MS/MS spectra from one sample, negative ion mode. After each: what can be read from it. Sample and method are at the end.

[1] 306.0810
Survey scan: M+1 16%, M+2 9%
45.0351 ... 100 C2H5O-, 89.0240 ... 82 C3H5O3-, 117.0197 ... 40 C4H5O4-
43.0193 ... 27 C2H3O-, 143.0354 ... 9 C6H7O4-, 161.0430 ... 6
97.0293 ... 5 C5H5O2-
Call: Best ion formula, uncertain: C11H16NO9-. (p = 0.50). RT 66 s. CE 30.

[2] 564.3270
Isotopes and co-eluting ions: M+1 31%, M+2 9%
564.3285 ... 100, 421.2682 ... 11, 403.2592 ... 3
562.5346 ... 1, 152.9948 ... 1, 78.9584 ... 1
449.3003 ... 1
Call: C27H51NO9P-; most likely C27H52NO9P as [M-H]-. No structure assigned. RT 65 s. CE 30.

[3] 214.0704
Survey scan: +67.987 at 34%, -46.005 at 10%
92.0135 ... 100, 99.0069 ... 76 C4H3O3-, 125.9959 ... 48
97.0318 ... 34, 57.0362 ... 31 C3H5O-, 65.0038 ... 22 C4HO-
85.0289 ... 16 C4H5O2-, 46.0373 ... 14, 87.0088 ... 12 C3H3O3-
43.0201 ... 11 C2H3O-, 40.0213 ... 11, 44.0222 ... 8
89.0246 ... 6 C3H5O3-, 41.9991 ... 6 CNO-
Call: Best ion formula, uncertain: C9H12NO5-. (p = 0.53). RT 66 s. CE 30.

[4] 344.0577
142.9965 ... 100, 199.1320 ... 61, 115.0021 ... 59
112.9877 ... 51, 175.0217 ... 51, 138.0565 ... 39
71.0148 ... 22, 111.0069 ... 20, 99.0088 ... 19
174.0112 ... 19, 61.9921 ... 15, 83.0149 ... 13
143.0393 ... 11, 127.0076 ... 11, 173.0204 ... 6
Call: By mass alone: 142.9965 C5H3O5-, 115.0021 C4H3O4-, 83.0149 C4H3O2-, 71.0148 C3H3O2-. Formula: undetermined. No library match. RT 66 s. CE 30.

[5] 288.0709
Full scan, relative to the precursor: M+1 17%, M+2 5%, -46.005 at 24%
45.0352 ... 100 C2H5O-, 89.0228 ... 50 C3H5O3-, 43.0185 ... 18 C2H3O-
117.0171 ... 11, 55.0397 ... 4, 98.0268 ... 4
97.0276 ... 3
Call: Best ion formula, uncertain: C11H14NO8-. (p = 0.61). RT 65 s. CE 30.

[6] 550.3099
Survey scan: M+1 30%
550.3122 ... 100 C26H49NO9P- precursor, 421.2719 ... 8 C21H42O6P-, 536.2959 ... 6 C25H47NO9P- loss of CH2
403.2654 ... 3, 152.9930 ... 2, 435.2914 ... 2
407.2470 ... 2 C23H35O6-, 389.2334 ... 1, 536.3315 ... 1
536.2705 ... 1, 403.2419 ... 1, 361.2450 ... 1
167.0090 ... 1
Call: Best ion formula, uncertain: C26H49NO9P-. (p = 0.51). RT 65 s. CE 30.

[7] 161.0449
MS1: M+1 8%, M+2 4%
57.0343 ... 100 C3H5O-, 161.0460 ... 38 C6H9O5- precursor, 69.0332 ... 22 C4H5O- loss of C2H4O4
41.0033 ... 18 C2HO-, 71.0147 ... 11 C3H3O2- loss of C3H6O3, 59.0143 ... 10 C2H3O2-
73.0300 ... 7 C3H5O2- loss of C3H4O3, 61.9890 ... 7, 43.0184 ... 7 C2H3O-
Call: C6H9O5-; most likely C6H10O5 as [M-H]-. No structure assigned. (p = 0.89). RT 67 s. CE 30.
Ranked candidates for C6H10O5 [M-H]-: 5,6-dihydroxy-2-oxohexanoic acid, O=C(O)C(=O)CCC(O)CO: 0.07; 1,6-anhydro-b-glucose, OC1C2COC(O2)C(O)C1O: 0.04; 3-hydroxy-5-(hydroxymethyl)oxolane-3-carboxylic acid, O=C(O)C1(O)COC(CO)C1: 0.03; other: 0.86

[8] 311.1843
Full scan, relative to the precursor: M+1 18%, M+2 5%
267.1940 ... 100 C16H27O3- loss of CO2, 293.1709 ... 16, 275.1620 ... 8 C17H23O3- loss of 2 H2O
267.2184 ... 4, 311.1832 ... 3 C17H27O5- precursor, 293.2144 ... 3
256.0682 ... 2, 249.1819 ... 2, 249.1919 ... 2
89.0254 ... 2, 193.1553 ... 2
Call: Best ion formula, uncertain: C17H27O5-. Another ion of the same compound would help confirm this. (p = 0.66). RT 65 s. CE 30.

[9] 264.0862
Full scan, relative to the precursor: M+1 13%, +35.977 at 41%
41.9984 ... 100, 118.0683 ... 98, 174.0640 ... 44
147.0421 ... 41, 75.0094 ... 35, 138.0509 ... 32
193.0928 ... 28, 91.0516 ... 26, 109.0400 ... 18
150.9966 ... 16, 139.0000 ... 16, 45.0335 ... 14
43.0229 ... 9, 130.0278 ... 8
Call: Best ion formula, uncertain: C13H14NO5-. This scan alone may not settle the call. Some main peaks are unassigned, so the spectrum may be mixed. RT 65 s. CE 30.

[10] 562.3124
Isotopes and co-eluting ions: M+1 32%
562.3093 ... 100 C27H49NO9P- precursor, 419.2497 ... 7, 401.2442 ... 4 C21H38O5P-
152.9951 ... 3 C3H6O5P-, 550.3085 ... 2, 472.2309 ... 1
78.9583 ... 1 O3P-, 560.5305 ... 1, 296.0604 ... 1
Call: C27H49NO9P-; most likely C27H50NO9P as [M-H]-. No structure assigned. (p = 0.71). RT 65 s. CE 30.

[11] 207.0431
150.0228 ... 100 C4H8NO3S- loss of C2H3NO, 79.9573 ... 75, 180.0358 ... 14
44.9973 ... 9 CHO2-, 80.9622 ... 5, 59.0149 ... 4 C2H3O2-
134.9977 ... 4, 44.0158 ... 3, 42.0022 ... 2
Call: C6H11N2O4S-; most likely C6H12N2O4S as [M-H]-. No structure assigned. (p = 0.73). RT 67 s. CE 30.

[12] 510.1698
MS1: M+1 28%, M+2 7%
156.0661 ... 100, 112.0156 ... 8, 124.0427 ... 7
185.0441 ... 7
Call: Candidate ion formulas, none certain: C27H29NO7P- 0.33; C26H28N3O6S- 0.10. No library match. RT 66 s. CE 30.

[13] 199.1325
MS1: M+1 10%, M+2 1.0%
59.0136 ... 100 C2H3O2-, 45.0364 ... 44 C2H5O-, 69.0358 ... 34 C4H5O-
100.0752 ... 20, 83.0104 ... 15, 43.0192 ... 11 C2H3O-
97.0297 ... 8 C5H5O2-
Call: Best ion formula, uncertain: C11H19O3-. (p = 0.58). RT 67 s. CE 30.

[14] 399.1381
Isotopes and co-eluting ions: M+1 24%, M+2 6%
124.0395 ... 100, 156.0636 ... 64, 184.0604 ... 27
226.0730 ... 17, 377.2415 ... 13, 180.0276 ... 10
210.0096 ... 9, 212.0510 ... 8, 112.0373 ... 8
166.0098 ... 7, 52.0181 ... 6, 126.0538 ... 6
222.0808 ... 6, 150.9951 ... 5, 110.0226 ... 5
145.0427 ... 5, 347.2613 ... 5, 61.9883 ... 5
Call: Reads as magnesium adduct ion (MgC16H25NO9-). (p = 0.58). RT 66 s. CE 30.

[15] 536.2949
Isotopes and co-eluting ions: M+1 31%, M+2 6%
536.2968 ... 100 C25H47NO9P- precursor, 393.2388 ... 15 C19H38O6P-, 375.2344 ... 5
156.0654 ... 3 C7H10NO3-, 152.9946 ... 3 C3H6O5P-, 78.9596 ... 1 O3P-
239.2332 ... 1, 240.0338 ... 1, 124.0389 ... 1
Call: C25H47NO9P-; most likely C25H48NO9P as [M-H]-. No structure assigned. (p = 0.85). RT 65 s. CE 30.

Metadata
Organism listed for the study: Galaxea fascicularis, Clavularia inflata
Instrument: ABI Sciex 6600 TripleTOF
Study design: Two symbiotic corals, the stony coral Galaxea fascicularis and the soft coral Clavularia inflata, were exposed to acute heat stress (33 °C for 72 h) or kept at 27 °C. Whole holobiont metabolomes were compared to identify lineage-specific thermal responses.
Sample metadata: treatment: control (27 °C); method: HILIC, negative mode; material: whole coral holobiont; time: 72 h; chromatography: HILIC; ACQUITY UPLC BEH Amide (100 x 2.1mm,1.7um)
Study: Lineage-Specific Thermal Tolerance Mechanisms in Stony and Soft Corals: Insights from Photophysiology and Metabolomics
Accession: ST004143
